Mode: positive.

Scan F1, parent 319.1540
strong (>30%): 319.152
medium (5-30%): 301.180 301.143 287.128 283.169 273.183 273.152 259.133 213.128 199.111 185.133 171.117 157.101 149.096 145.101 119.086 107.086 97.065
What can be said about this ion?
The ion is C18H23O5+. Retention 8.3 min.
Fragment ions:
97.065 C6H9O+
107.086 C8H11+
119.086 C9H11+
145.101 C11H13+ (C7H10O5 lost)
149.096 C10H13O+ (C8H10O4 lost)
157.101 C12H13+ (C6H10O5 lost)
171.117 C13H15+ (C5H8O5 lost)
185.133 C14H17+ (C4H6O5 lost)
199.111 C14H15O+ (C4H8O4 lost)
213.128 C15H17O+ (C3H6O4 lost)
259.133 C16H19O3+ (C2H4O2 lost)
287.128 C17H19O4+ (CH4O lost)
301.143 C18H21O4+ (H2O lost)
319.152 precursor

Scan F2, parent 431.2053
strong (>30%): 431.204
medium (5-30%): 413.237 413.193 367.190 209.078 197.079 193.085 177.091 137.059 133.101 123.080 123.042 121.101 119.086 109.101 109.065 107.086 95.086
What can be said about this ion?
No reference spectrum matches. Formula: undetermined. Losses from the precursor: CH2O2 + H2O to 367.190. By mass alone: 133.101 C10H13+, 121.101 C9H13+, 119.086 C9H11+, 109.101 C8H13+, 109.065 C7H9O+, 107.086 C8H11+, 95.086 C7H11+. Retention 8.1 min.

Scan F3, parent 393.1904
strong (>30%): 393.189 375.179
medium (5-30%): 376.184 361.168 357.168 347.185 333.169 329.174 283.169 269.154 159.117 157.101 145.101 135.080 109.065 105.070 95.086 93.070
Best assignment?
Likely formula C21H28O7 ([M+H]+, ion C21H29O7+). Class: Prenol lipids. Retention 7.8 min.
Fragment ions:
93.070 C7H9+
95.086 C7H11+
105.070 C8H9+
109.065 C7H9O+
135.080 C9H11O+
145.101 C11H13+
157.101 C12H13+
159.117 C12H15+
269.154 C18H21O2+ (C3H8O5 lost)
283.169 C19H23O2+ (C2H6O5 lost)
329.174 C20H25O4+ (CH2O2 + H2O lost)
333.169 C19H25O5+ (C2H4O2 lost)
347.185 C20H27O5+ (CH2O2 lost)
393.189 precursor

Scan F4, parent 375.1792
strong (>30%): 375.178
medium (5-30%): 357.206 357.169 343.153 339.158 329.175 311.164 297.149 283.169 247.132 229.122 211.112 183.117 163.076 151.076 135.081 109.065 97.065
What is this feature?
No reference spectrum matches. Ranked ion formulas (unconfirmed): C21H27O6+ (81% of fragment height). If C21H27O6+: fragments: 357.169 C21H25O5+, 329.175 C20H25O4+, 311.164 C20H23O3+, 297.149 C19H21O3+, 283.169 C19H23O2+, 247.132 C15H19O3+, 229.122 C15H17O2+, 211.112 C15H15O+, 183.117 C14H15+, 163.076 C10H11O2+, 151.076 C9H11O2+, 135.081 C9H11O+, 109.065 C7H9O+, 97.065 C6H9O+. Losses from the precursor: H2O to 357.169, CH4O to 343.153, CH2O2 + H2O to 311.164, C6H10O4 to 229.122. Retention 8.0 min.

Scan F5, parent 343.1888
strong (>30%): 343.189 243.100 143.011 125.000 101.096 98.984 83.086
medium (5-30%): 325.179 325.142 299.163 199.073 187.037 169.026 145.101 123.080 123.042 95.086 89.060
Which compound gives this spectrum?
[M+H]+ of C14H31O7P; best candidate, uncertain: bis(2-butoxyethyl) 2-hydroxyethyl phosphate, CCCCOCCOP(=O)(OCCO)OCCOCCCC. Class: Organic phosphoric acids and derivatives. Retention 8.2 min.
Fragment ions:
83.086 C6H11+
89.060 C4H9O2+
95.086 C7H11+
98.984 H4O4P+
101.096 C6H13O+
125.000 C2H6O4P+
143.011 C2H8O5P+
145.101 C11H13+ (C3H19O7P lost)
169.026 C4H10O5P+ (C10H22O2 lost)
187.037 C4H12O6P+ (C10H20O lost)
199.073 C6H16O5P+ (C8H16O2 lost)
243.100 C8H20O6P+ (C6H12O lost)
299.163 C12H28O6P+ (C2H4O lost)
343.189 precursor
Structure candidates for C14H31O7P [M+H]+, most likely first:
bis(2-butoxyethyl) 2-hydroxyethyl phosphate, CCCCOCCOP(=O)(OCCO)OCCOCCCC, p=0.62
CCCCOCCOCCOP(=O)(O)OCCOCCCC (in silico), p=0.05
other, p=0.33

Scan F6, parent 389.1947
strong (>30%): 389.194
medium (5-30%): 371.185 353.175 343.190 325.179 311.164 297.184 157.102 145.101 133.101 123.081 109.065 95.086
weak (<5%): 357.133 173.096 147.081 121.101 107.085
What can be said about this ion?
The ion is C22H29O6+. A better scan would help confirm this. Retention 7.9 min.
Fragment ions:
95.086 C7H11+
107.085 C8H11+
109.065 C7H9O+
121.101 C9H13+
133.101 C10H13+
145.101 C11H13+
147.081 C10H11O+
157.102 C12H13+
173.096 C12H13O+
311.164 C20H23O3+ (C2H6O3 lost)
325.179 C21H25O3+ (CH2O2 + H2O lost)
343.190 C21H27O4+ (CH2O2 lost)
353.175 C22H25O4+ (2 H2O lost)
371.185 C22H27O5+ (H2O lost)
389.194 precursor
Structure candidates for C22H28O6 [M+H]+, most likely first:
Quassin, COC1=CC(C)C2CC3OC(=O)CC4C(C)=C(OC)C(=O)C(C2(C)C1=O)C34C, p=0.13
COC1=CC(C)C2CC3OC(=O)C=C4C(C)C5OCOC5C(C43C)C2(C)C1=O, p=0.03
COC(=O)C1=CCC23CCC(C(C)(C=CC=C(C)C(=O)O)OC2=O)C3(C)CC1, p=0.03
other, p=0.81

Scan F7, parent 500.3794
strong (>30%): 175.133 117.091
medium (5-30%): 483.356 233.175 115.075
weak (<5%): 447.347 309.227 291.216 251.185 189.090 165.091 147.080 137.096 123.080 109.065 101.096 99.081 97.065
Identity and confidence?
[M+NH4]+ of C24H50O9, probably PPG (8), CC(O)COC(C)COC(C)COC(C)COC(C)COC(C)COC(C)COC(C)CO. Class: Organooxygen compounds. Retention 7.8 min.
Fragment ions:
99.081 C6H11O+
115.075 C6H11O2+
117.091 C6H13O2+
175.133 C9H19O3+
233.175 C12H25O4+
Structure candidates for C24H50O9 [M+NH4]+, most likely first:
PPG (8), CC(O)COC(C)COC(C)COC(C)COC(C)COC(C)COC(C)COC(C)CO, p=0.75
OCCCOCCCOCCCOCCCOCCCOCCCOCCCOCCCO, p=0.05
CC(O)COC(C)COC(C)COC(C)COCC(C)OCC(C)OCC(C)OCC(C)O, p=0.04
other, p=0.16

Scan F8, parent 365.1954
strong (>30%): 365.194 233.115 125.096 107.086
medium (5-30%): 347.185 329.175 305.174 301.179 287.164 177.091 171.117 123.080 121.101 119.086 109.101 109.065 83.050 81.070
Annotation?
Likely formula C20H28O6 ([M+H]+, ion C20H29O6+). Retention 8.4 min.
Fragment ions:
81.070 C6H9+
83.050 C5H7O+
107.086 C8H11+
109.065 C7H9O+
109.101 C8H13+
119.086 C9H11+
121.101 C9H13+
125.096 C8H13O+
171.117 C13H15+ (C7H14O6 lost)
177.091 C11H13O2+ (C9H16O4 lost)
287.164 C18H23O3+ (C2H6O3 lost)
301.179 C19H25O3+ (CH2O2 + H2O lost)
305.174 C18H25O4+ (C2H4O2 lost)
329.175 C20H25O4+ (2 H2O lost)
347.185 C20H27O5+ (H2O lost)
365.194 precursor

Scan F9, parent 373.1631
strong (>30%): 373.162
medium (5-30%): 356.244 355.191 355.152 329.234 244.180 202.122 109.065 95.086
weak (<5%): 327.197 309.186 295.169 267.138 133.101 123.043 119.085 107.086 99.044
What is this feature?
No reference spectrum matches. Formula: undetermined. Losses from the precursor: H2O to 355.152. By mass alone: 133.101 C10H13+, 119.085 C9H11+, 109.065 C7H9O+, 107.086 C8H11+, 99.044 C5H7O2+, 95.086 C7H11+. Retention 8.0 min.

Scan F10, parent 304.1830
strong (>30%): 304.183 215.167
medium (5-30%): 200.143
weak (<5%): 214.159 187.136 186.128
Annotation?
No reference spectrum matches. Ranked ion formulas (unconfirmed): C19H27ClN+ (100% of fragment height). Retention 8.2 min.

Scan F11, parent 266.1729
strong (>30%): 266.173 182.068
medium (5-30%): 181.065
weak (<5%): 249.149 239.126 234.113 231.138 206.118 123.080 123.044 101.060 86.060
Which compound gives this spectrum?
The ion is C13H25NNaO3+. Another ion of the same compound would help confirm this. Retention 8.3 min.

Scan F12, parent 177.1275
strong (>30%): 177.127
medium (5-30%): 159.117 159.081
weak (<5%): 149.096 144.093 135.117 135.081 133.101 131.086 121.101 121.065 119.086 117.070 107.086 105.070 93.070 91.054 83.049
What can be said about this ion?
The ion is C12H17O+. Retention 7.9 min.
Fragment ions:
83.049 C5H7O+ (C7H10 lost)
91.054 C7H7+ (C5H10O lost)
93.070 C7H9+ (C5H8O lost)
105.070 C8H9+ (C4H8O lost)
107.086 C8H11+ (C4H6O lost)
117.070 C9H9+ (C3H8O lost)
119.086 C9H11+ (C3H6O lost)
121.065 C8H9O+ (C4H8 lost)
121.101 C9H13+ (C3H4O lost)
131.086 C10H11+ (C2H6O lost)
133.101 C10H13+ (C2H4O lost)
135.081 C9H11O+ (C3H6 lost)
135.117 C10H15+ (C2H2O lost)
149.096 C10H13O+ (C2H4 lost)
159.117 C12H15+ (H2O lost)
177.127 precursor

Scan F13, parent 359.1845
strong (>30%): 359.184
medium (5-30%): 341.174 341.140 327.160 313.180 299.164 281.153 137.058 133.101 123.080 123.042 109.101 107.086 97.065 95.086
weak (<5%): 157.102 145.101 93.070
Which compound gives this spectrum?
Tentative composition C21H27O5+. A better scan would help confirm this. Retention 8.4 min.
Fragment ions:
93.070 C7H9+
95.086 C7H11+
97.065 C6H9O+
107.086 C8H11+
109.101 C8H13+
133.101 C10H13+
145.101 C11H13+
157.102 C12H13+
281.153 C19H21O2+ (C2H6O3 lost)
299.164 C19H23O3+ (C2H4O2 lost)
313.180 C20H25O3+ (CH2O2 lost)
327.160 C20H23O4+ (CH4O lost)
341.174 C21H25O4+ (H2O lost)
359.184 precursor

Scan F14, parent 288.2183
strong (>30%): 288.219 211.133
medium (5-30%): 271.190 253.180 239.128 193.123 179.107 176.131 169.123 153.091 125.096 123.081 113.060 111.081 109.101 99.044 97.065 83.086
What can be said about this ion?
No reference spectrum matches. Formula: undetermined. Losses from the precursor: H2O + NH3 to 253.180. By mass alone: 169.123 C10H17O2+, 125.096 C8H13O+, 113.060 C6H9O2+, 111.081 C7H11O+, 109.101 C8H13+, 99.044 C5H7O2+, 97.065 C6H9O+, 83.086 C6H11+. Retention 8.0 min.

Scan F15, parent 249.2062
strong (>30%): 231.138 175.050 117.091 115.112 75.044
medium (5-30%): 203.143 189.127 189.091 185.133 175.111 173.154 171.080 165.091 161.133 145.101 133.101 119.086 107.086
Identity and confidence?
Tentative composition C13H29O4+. Retention 8.1 min.

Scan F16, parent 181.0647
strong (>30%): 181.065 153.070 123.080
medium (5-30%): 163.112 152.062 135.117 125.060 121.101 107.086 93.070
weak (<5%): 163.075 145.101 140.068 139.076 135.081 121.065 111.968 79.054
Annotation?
Tentative composition C13H9O+. Retention 8.0 min.

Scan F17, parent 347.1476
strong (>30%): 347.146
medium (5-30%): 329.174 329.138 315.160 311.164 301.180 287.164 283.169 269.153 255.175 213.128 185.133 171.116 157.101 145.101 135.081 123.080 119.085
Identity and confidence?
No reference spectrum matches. Formula: undetermined. Losses from the precursor: H2O to 329.138, C6H8O6 to 171.116. By mass alone: 171.116 C13H15+, 157.101 C12H13+, 145.101 C11H13+, 135.081 C9H11O+, 119.085 C9H11+. Retention 7.8 min.

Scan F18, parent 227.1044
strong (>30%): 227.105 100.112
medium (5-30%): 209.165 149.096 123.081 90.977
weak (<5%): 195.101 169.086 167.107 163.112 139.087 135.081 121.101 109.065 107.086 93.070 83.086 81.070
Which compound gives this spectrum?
The ion is C13H16NaO2+. Another ion of the same compound would help confirm this. Retention 7.9 min.

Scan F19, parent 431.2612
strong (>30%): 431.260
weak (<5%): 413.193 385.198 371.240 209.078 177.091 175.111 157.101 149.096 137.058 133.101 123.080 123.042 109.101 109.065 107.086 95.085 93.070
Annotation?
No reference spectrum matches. Formula: undetermined. Losses from the precursor: C2H4O2 to 371.240. By mass alone: 157.101 C12H13+, 133.101 C10H13+, 109.101 C8H13+, 109.065 C7H9O+, 107.086 C8H11+, 95.085 C7H11+, 93.070 C7H9+. Retention 8.0 min.

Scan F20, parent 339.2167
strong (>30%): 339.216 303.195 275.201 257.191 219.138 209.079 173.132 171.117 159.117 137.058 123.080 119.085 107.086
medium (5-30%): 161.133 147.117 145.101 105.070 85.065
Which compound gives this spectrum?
Tentative composition C19H31O5+. The call may need more than this one scan. Retention 8.4 min.
Fragment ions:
85.065 C5H9O+
105.070 C8H9+
107.086 C8H11+
119.085 C9H11+
145.101 C11H13+ (C8H18O5 lost)
147.117 C11H15+ (C8H16O5 lost)
159.117 C12H15+ (C7H16O5 lost)
161.133 C12H17+ (C7H14O5 lost)
171.117 C13H15+ (C6H16O5 lost)
173.132 C13H17+ (C6H14O5 lost)
219.138 C14H19O2+ (C5H12O3 lost)
275.201 C18H27O2+ (CH2O2 + H2O lost)
303.195 C19H27O3+ (2 H2O lost)
339.216 precursor

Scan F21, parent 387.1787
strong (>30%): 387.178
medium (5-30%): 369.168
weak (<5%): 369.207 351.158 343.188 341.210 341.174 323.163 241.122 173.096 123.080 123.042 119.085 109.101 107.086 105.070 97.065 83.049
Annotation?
Likely formula C20H28O6 ([M+Na]+, ion C20H28NaO6+). A better scan would help confirm this. Retention 7.9 min.
Fragment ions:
83.049 C5H7O+
97.065 C6H9O+
105.070 C8H9+
107.086 C8H11+
109.101 C8H13+
119.085 C9H11+
123.042 C5H8NaO2+
173.096 C12H13O+
241.122 C16H17O2+ (C4H11NaO4 lost)
343.188 C19H28NaO4+ (CO2 lost)
369.168 C20H26NaO5+ (H2O lost)
387.178 precursor

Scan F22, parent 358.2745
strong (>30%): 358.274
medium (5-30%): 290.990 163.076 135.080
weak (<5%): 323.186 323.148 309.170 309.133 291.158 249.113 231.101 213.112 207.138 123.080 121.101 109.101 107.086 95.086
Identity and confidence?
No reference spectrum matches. Ranked ion formulas (unconfirmed): C23H36NO2+ (60% of fragment height). By mass alone: 135.080 C9H11O+, 121.101 C9H13+, 109.101 C8H13+, 107.086 C8H11+, 95.086 C7H11+. Retention 8.2 min.

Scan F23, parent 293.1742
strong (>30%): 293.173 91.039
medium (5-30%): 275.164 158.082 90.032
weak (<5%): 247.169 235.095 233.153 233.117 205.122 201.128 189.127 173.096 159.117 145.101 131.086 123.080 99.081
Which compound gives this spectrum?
The ion is C17H25O4+. A better scan would help confirm this. Retention 8.1 min.
Fragment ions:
91.039 C3H7O3+
99.081 C6H11O+ (C11H14O3 lost)
131.086 C10H11+ (C7H14O4 lost)
145.101 C11H13+ (C6H12O4 lost)
159.117 C12H15+ (C5H10O4 lost)
173.096 C12H13O+ (C5H12O3 lost)
189.127 C13H17O+ (C4H8O3 lost)
201.128 C14H17O+ (C3H8O3 lost)
205.122 C13H17O2+ (C4H8O2 lost)
233.117 C14H17O3+ (C3H8O lost)
233.153 C15H21O2+ (C2H4O2 lost)
247.169 C16H23O2+ (CH2O2 lost)
275.164 C17H23O3+ (H2O lost)
293.173 precursor

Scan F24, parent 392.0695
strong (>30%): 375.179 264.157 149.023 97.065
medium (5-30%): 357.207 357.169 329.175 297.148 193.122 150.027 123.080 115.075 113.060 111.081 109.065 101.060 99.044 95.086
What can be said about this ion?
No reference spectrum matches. Formula: undetermined. By mass alone: 115.075 C6H11O2+, 113.060 C6H9O2+, 111.081 C7H11O+, 109.065 C7H9O+, 101.060 C5H9O2+, 99.044 C5H7O2+, 97.065 C6H9O+, 95.086 C7H11+. Retention 8.3 min.

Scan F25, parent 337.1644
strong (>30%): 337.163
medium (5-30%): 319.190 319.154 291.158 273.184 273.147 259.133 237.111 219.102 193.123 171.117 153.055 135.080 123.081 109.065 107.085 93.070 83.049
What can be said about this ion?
Likely formula C18H24O6 ([M+H]+, ion C18H25O6+). Retention 8.1 min.
Fragment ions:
83.049 C5H7O+
93.070 C7H9+
107.085 C8H11+
109.065 C7H9O+
135.080 C9H11O+
153.055 C8H9O3+ (C10H16O3 lost)
171.117 C13H15+ (C5H10O6 lost)
193.123 C12H17O2+ (C6H8O4 lost)
219.102 C13H15O3+ (C5H10O3 lost)
237.111 C13H17O4+ (C5H8O2 lost)
259.133 C16H19O3+ (C2H6O3 lost)
319.154 C18H23O5+ (H2O lost)
337.163 precursor

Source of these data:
Source given for the study: environmental samples
MS platform: Q Exactive
Setting: dark incubation experiment
Time: initial
Material: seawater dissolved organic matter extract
Extract: PPL solid-phase extraction, methanol eluate
Title: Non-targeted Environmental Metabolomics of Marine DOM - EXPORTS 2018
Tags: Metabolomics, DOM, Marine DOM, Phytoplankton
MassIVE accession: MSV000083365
